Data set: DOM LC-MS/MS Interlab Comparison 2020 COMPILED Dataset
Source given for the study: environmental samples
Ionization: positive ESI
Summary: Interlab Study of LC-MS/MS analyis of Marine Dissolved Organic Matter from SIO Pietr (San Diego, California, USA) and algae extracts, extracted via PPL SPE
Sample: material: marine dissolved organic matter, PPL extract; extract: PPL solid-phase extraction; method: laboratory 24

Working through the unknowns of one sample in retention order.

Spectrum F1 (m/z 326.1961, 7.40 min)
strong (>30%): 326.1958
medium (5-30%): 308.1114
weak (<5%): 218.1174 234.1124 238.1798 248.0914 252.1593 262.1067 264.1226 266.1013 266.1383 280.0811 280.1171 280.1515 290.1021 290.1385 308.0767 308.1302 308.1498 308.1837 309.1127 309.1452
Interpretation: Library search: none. No confident formula.

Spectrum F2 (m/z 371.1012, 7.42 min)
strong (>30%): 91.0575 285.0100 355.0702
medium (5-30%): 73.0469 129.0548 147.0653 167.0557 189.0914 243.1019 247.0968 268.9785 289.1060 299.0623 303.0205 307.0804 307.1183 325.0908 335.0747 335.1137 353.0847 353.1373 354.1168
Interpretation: [M+Na]+ of C15H19F3N2O2S; a weak lead is COC(=O)CCN1CCN(c2cccc(SC(F)(F)F)c2)CC1 or something close to it.

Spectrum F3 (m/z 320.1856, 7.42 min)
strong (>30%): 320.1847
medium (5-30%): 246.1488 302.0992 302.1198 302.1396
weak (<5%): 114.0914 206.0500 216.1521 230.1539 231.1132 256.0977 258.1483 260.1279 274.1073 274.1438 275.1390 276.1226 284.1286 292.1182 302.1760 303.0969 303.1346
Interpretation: Tentative composition C18H26NO4+. The call may need more than this one scan.

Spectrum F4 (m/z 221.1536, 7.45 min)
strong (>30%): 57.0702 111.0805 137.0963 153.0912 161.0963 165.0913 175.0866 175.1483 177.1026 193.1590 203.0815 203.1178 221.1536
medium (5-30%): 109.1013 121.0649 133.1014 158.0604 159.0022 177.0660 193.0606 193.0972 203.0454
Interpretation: C14H21O2+; most likely C14H20O2 as [M+H]+. No structure assigned.
Candidates for C14H20O2 [M+H]+, with the chance of each: 0.09 2,6-Di-tert-butyl-1,4-benzoquinone, CC(C)(C)C1=CC(=O)C=C(C(C)(C)C)C1=O; 0.04 3,5-Di-tert-butyl-o-benzoquinone, CC(C)(C)C1=CC(=O)C(=O)C(C(C)(C)C)=C1; 0.04 CC(C)(C)C1=CC(=O)C(C(C)(C)C)=CC1=O; 0.83 something else
Peak formulas, by exact mass: 57.0702: C4H9+; 109.1013: C8H13+; 111.0805: C7H11O+; 121.0649: C8H9O+; 133.1014: C10H13+ (loss of C4H8O2); 137.0963: C9H13O+ (loss of C5H8O); 153.0912: C9H13O2+ (loss of C5H8); 161.0963: C11H13O+ (loss of C3H8O); 165.0913: C10H13O2+ (loss of C4H8); 175.1483: C13H19+ (loss of CH2O2); 193.1590: C13H21O+ (loss of CO); 221.1536: C14H21O2+ precursor

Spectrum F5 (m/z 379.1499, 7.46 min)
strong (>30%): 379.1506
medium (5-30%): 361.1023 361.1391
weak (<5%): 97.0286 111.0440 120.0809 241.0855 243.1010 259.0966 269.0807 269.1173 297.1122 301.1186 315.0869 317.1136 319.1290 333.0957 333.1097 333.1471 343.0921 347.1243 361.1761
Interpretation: Tentative composition C18H23N2O7+. The call may need more than this one scan.
Peak formulas, by exact mass: 97.0286: C5H5O2+; 111.0440: C6H7O2+; 120.0809: C8H10N+; 241.0855: C15H13O3+; 243.1010: C15H15O3+; 259.0966: C15H15O4+; 269.0807: C16H13O4+; 269.1173: C17H17O3+; 301.1186: C16H17N2O4+ (loss of C2H6O3); 315.0869: C17H15O6+ (loss of CH8N2O); 317.1136: C16H17N2O5+ (loss of C2H6O2); 319.1290: C16H19N2O5+ (loss of C2H4O2); 347.1243: C17H19N2O6+ (loss of CH4O); 361.1391: C18H21N2O6+ (loss of H2O); 379.1506: C18H23N2O7+ precursor

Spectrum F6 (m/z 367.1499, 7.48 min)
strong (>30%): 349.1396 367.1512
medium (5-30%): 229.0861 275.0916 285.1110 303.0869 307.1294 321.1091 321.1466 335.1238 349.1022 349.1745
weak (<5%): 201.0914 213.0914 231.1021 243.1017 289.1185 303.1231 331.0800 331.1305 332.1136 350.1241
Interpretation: C17H23N2O7+; most likely C17H22N2O7 as [M+H]+. No structure assigned. A better scan would help confirm this.
Peak formulas, by exact mass: 201.0914: C13H13O2+; 213.0914: C14H13O2+; 229.0861: C14H13O3+; 231.1021: C14H15O3+; 243.1017: C15H15O3+; 275.0916: C15H15O5+ (loss of C2H8N2O2); 289.1185: C15H17N2O4+ (loss of C2H6O3); 303.0869: C16H15O6+ (loss of CH8N2O); 307.1294: C15H19N2O5+ (loss of C2H4O2); 321.1091: C15H17N2O6+ (loss of C2H6O); 332.1136: C17H18NO6+ (loss of H2O + NH3); 335.1238: C16H19N2O6+ (loss of CH4O); 349.1396: C17H21N2O6+ (loss of H2O); 350.1241: C17H20NO7+ (loss of NH3); 367.1512: C17H23N2O7+ precursor

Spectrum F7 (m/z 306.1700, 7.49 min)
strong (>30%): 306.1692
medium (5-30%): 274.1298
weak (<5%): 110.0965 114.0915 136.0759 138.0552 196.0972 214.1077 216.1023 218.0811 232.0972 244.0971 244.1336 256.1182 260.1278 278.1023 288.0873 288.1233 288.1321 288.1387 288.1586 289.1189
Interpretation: Tentative composition C17H24NO4+.
Candidates for C17H23NO4 [M+H]+, with the chance of each: 0.37 Lunacridine, COc1c(CC(O)C(C)C)c(=O)n(C)c2c(OC)cccc12; 0.63 something else
Peak formulas, by exact mass: 110.0965: C7H12N+; 114.0915: C6H12NO+; 136.0759: C8H10NO+; 138.0552: C7H8NO2+; 196.0972: C10H14NO3+; 214.1077: C10H16NO4+ (loss of C7H8); 216.1023: C13H14NO2+ (loss of C4H10O2); 218.0811: C12H12NO3+ (loss of C5H12O); 232.0972: C13H14NO3+ (loss of C4H10O); 244.0971: C14H14NO3+ (loss of C3H10O); 244.1336: C15H18NO2+ (loss of C2H6O2); 260.1278: C15H18NO3+ (loss of C2H6O); 288.1586: C17H22NO3+ (loss of H2O); 306.1692: C17H24NO4+ precursor

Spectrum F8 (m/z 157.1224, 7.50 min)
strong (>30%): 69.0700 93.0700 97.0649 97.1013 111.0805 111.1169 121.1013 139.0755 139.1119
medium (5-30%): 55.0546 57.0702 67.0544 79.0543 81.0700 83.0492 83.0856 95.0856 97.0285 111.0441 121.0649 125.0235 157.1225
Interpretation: C9H17O2+; most likely C9H16O2 as [M+H]+. No structure assigned.
Peak formulas, by exact mass: 55.0546: C4H7+; 57.0702: C4H9+; 67.0544: C5H7+ (loss of C4H10O2); 69.0700: C5H9+ (loss of C4H8O2); 79.0543: C6H7+ (loss of C3H10O2); 81.0700: C6H9+ (loss of C3H8O2); 83.0492: C5H7O+ (loss of C4H10O); 83.0856: C6H11+ (loss of C3H6O2); 93.0700: C7H9+ (loss of C2H8O2); 95.0856: C7H11+ (loss of C2H6O2); 97.0649: C6H9O+ (loss of C3H8O); 97.1013: C7H13+ (loss of C2H4O2); 111.0805: C7H11O+ (loss of C2H6O); 111.1169: C8H15+ (loss of CH2O2); 121.1013: C9H13+ (loss of 2 H2O); 139.1119: C9H15O+ (loss of H2O); 157.1225: C9H17O2+ precursor

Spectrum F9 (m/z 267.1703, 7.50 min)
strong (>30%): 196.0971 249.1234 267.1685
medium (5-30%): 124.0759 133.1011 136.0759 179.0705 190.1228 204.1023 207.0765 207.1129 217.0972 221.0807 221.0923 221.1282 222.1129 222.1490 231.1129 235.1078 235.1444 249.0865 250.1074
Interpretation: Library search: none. No confident formula. Precursor loses CH4O to 235.1444, CH3NO to 222.1490, C2H7N to 222.1129, C2H6O to 221.1282. Low-mass fragments fit 136.0759 C8H10NO+, 133.1011 C10H13+, 124.0759 C7H10NO+. Often a marker: 136.0759 (tyrosine immonium); isomers are possible.

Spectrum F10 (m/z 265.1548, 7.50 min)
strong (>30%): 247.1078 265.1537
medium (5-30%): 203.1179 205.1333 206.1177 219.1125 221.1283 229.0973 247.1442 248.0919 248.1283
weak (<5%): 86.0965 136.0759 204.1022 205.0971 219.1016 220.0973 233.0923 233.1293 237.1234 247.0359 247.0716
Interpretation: The ion is C14H21N2O3+. A better scan would help confirm this.

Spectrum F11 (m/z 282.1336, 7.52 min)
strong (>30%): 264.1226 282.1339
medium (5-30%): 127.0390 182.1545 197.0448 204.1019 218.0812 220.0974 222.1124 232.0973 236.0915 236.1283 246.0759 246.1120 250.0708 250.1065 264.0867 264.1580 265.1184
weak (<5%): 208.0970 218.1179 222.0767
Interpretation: C14H20NO5+; most likely C14H19NO5 as [M+H]+. No structure assigned.
Peak formulas, by exact mass: 127.0390: C6H7O3+; 182.1545: C11H20NO+ (loss of C3O4); 197.0448: C9H9O5+ (loss of C5H11N); 204.1019: C12H14NO2+ (loss of C2H6O3); 208.0970: C11H14NO3+ (loss of C3H6O2); 218.0812: C12H12NO3+ (loss of C2H8O2); 218.1179: C13H16NO2+ (loss of CH2O2 + H2O); 220.0974: C12H14NO3+ (loss of C2H6O2); 222.0767: C11H12NO4+ (loss of C3H8O); 222.1124: C12H16NO3+ (loss of C2H4O2); 232.0973: C13H14NO3+ (loss of CH6O2); 236.0915: C12H14NO4+ (loss of C2H6O); 236.1283: C13H18NO3+ (loss of CH2O2); 246.1120: C14H16NO3+ (loss of 2 H2O); 264.1226: C14H18NO4+ (loss of H2O); 282.1339: C14H20NO5+ precursor

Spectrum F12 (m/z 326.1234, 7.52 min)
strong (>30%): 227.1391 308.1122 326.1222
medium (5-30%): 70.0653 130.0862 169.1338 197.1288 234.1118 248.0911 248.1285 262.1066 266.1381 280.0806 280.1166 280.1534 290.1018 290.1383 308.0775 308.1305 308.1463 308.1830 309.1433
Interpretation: [M+H]+ of C15H19NO7; a weak lead is O=C(O)CCCC(NC(Cc1ccc(O)cc1)C(=O)O)C(=O)O or something close to it.
Candidates for C15H19NO7 [M+H]+, with the chance of each: 0.44 O=C(O)CCCC(NC(Cc1ccc(O)cc1)C(=O)O)C(=O)O; 0.56 something else
Peak formulas, by exact mass: 70.0653: C4H8N+; 130.0862: C6H12NO2+; 234.1118: C13H16NO3+ (loss of C2H4O4); 248.0911: C13H14NO4+ (loss of C2H6O3); 248.1285: C14H18NO3+ (loss of CH2O4); 262.1066: C14H16NO4+ (loss of CH2O2 + H2O); 290.1018: C15H16NO5+ (loss of 2 H2O); 308.1122: C15H18NO6+ (loss of H2O); 326.1222: C15H20NO7+ precursor

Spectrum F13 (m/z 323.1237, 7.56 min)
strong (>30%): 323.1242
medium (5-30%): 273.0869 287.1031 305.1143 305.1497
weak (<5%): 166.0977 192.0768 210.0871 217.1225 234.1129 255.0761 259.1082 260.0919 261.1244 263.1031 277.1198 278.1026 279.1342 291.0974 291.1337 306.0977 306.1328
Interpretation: C15H19N2O6+; most likely C15H18N2O6 as [M+H]+. No structure assigned.
Peak formulas, by exact mass: 217.1225: C14H17O2+; 234.1129: C13H16NO3+ (loss of C2H3NO3); 255.0761: C14H11N2O3+ (loss of CH8O3); 259.1082: C14H15N2O3+ (loss of CH2O2 + H2O); 260.0919: C14H14NO4+ (loss of CH5NO2); 261.1244: C14H17N2O3+ (loss of CH2O3); 263.1031: C13H15N2O4+ (loss of C2H4O2); 273.0869: C14H13N2O4+ (loss of CH6O2); 278.1026: C14H16NO5+ (loss of CH3NO); 279.1342: C14H19N2O4+ (loss of CO2); 287.1031: C15H15N2O4+ (loss of 2 H2O); 291.0974: C14H15N2O5+ (loss of CH4O); 305.1143: C15H17N2O5+ (loss of H2O); 306.0977: C15H16NO6+ (loss of NH3); 323.1242: C15H19N2O6+ precursor

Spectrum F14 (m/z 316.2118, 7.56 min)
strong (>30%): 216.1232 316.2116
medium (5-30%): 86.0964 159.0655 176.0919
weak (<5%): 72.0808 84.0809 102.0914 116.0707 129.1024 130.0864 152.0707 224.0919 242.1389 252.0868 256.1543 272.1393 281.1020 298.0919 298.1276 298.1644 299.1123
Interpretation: [M+H]+ of C16H29NO5; best candidate, uncertain: COC(=O)CCC(=O)OCCN1C(C)(C)CC(O)CC1(C)C.
Candidates for C16H29NO5 [M+H]+, with the chance of each: 0.51 COC(=O)CCC(=O)OCCN1C(C)(C)CC(O)CC1(C)C; 0.13 C=C(CC(=O)OC)OOCCN1C(C)(C)CC(O)CC1(C)C; 0.36 something else
Peak formulas, by exact mass: 72.0808: C4H10N+; 84.0809: C5H10N+; 86.0964: C5H12N+; 102.0914: C5H12NO+; 116.0707: C5H10NO2+; 130.0864: C6H12NO2+; 152.0707: C8H10NO2+; 159.0655: C7H11O4+; 176.0919: C7H14NO4+; 216.1232: C10H18NO4+; 242.1389: C12H20NO4+ (loss of C4H10O); 256.1543: C13H22NO4+ (loss of C3H8O); 316.2116: C16H30NO5+ precursor

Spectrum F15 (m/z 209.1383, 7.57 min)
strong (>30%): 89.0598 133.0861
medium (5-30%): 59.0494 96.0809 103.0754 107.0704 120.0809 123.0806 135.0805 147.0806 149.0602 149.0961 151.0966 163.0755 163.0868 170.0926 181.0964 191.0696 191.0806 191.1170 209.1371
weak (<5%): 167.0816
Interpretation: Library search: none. Tentative formulas, best first: C9H21O5+ (score 0.86, explains 50%). If right, neutral C9H20O5, [M+H]+. Assuming C9H21O5+: assigned ions: 151.0966 C6H15O4+, 133.0861 C6H13O3+, 123.0806 C8H11O+, 107.0704 C4H11O3+, 103.0754 C5H11O2+, 89.0598 C4H9O2+, 59.0494 C3H7O+.

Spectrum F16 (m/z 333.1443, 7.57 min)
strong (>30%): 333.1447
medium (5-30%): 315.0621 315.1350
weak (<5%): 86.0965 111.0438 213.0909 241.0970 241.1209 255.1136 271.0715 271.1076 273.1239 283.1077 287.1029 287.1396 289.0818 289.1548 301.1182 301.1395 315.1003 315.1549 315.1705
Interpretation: C17H21N2O5+; most likely C17H20N2O5 as [M+H]+. No structure assigned.
Peak formulas, by exact mass: 86.0965: C5H12N+; 111.0438: C6H7O2+; 213.0909: C14H13O2+; 241.0970: C14H13N2O2+ (loss of C3H8O3); 255.1136: C15H15N2O2+ (loss of C2H6O3); 271.0715: C14H11N2O4+ (loss of C3H10O); 271.1076: C15H15N2O3+ (loss of C2H6O2); 273.1239: C15H17N2O3+ (loss of C2H4O2); 283.1077: C16H15N2O3+ (loss of CH6O2); 287.1029: C15H15N2O4+ (loss of C2H6O); 287.1396: C16H19N2O3+ (loss of CH2O2); 289.0818: C14H13N2O5+ (loss of C3H8); 289.1548: C16H21N2O3+ (loss of CO2); 301.1182: C16H17N2O4+ (loss of CH4O); 315.1350: C17H19N2O4+ (loss of H2O); 333.1447: C17H21N2O5+ precursor

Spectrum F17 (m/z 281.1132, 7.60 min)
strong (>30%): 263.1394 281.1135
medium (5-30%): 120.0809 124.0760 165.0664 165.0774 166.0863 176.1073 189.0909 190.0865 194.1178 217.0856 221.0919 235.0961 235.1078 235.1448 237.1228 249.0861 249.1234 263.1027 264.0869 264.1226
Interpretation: C13H17N2O5+; most likely C13H16N2O5 as [M+H]+. No structure assigned.
Peak formulas, by exact mass: 120.0809: C8H10N+; 124.0760: C7H10NO+; 165.0664: C8H9N2O2+; 166.0863: C9H12NO2+; 176.1073: C11H14NO+; 189.0909: C12H13O2+ (loss of CH4N2O3); 190.0865: C11H12NO2+ (loss of C2H5NO3); 194.1178: C11H16NO2+ (loss of C2HNO3); 221.0919: C11H13N2O3+ (loss of C2H4O2); 235.1078: C12H15N2O3+ (loss of CH2O2); 237.1228: C12H17N2O3+ (loss of CO2); 263.1027: C13H15N2O4+ (loss of H2O); 264.0869: C13H14NO5+ (loss of NH3); 281.1135: C13H17N2O5+ precursor

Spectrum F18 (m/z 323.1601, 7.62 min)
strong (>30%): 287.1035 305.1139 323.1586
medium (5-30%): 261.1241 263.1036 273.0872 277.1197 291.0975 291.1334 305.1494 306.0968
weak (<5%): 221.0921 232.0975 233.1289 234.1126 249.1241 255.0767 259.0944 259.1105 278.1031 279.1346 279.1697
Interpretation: Tentative composition C16H23N2O5+. The call may need more than this one scan.

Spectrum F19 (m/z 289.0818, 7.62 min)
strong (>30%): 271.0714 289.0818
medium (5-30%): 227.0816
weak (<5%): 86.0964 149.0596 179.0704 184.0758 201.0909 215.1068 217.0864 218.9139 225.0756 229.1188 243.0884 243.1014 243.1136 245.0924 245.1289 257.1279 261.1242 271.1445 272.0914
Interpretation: Tentative composition C14H13N2O5+.
Peak formulas, by exact mass: 184.0758: C12H10NO+; 227.0816: C13H11N2O2+ (loss of CH2O3); 271.0714: C14H11N2O4+ (loss of H2O); 289.0818: C14H13N2O5+ precursor

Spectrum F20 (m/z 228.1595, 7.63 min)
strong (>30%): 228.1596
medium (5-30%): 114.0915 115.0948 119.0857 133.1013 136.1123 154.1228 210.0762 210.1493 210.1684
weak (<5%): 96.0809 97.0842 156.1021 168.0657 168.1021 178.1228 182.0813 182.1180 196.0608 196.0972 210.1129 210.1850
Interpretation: C12H22NO3+; most likely C12H21NO3 as [M+H]+. No structure assigned.
Peak formulas, by exact mass: 96.0809: C6H10N+; 114.0915: C6H12NO+; 119.0857: C9H11+; 133.1013: C10H13+ (loss of C2H9NO3); 136.1123: C9H14N+ (loss of C3H8O3); 154.1228: C9H16NO+ (loss of C3H6O2); 156.1021: C8H14NO2+ (loss of C4H8O); 168.1021: C9H14NO2+ (loss of C3H8O); 178.1228: C11H16NO+ (loss of CH6O2); 182.1180: C10H16NO2+ (loss of C2H6O); 210.1493: C12H20NO2+ (loss of H2O); 228.1596: C12H22NO3+ precursor

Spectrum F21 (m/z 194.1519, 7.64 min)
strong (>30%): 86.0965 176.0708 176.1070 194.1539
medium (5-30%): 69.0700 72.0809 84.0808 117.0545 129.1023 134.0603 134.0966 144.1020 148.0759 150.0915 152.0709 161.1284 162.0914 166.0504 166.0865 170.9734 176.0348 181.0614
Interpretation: C12H20NO+; most likely C12H19NO as [M+H]+. No structure assigned.

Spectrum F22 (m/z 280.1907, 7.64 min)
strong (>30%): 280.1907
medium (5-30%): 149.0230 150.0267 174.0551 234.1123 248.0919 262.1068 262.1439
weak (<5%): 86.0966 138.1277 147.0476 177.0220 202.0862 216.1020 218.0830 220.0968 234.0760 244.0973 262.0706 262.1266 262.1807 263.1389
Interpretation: Tentative composition C16H26NO3+. The call may need more than this one scan.
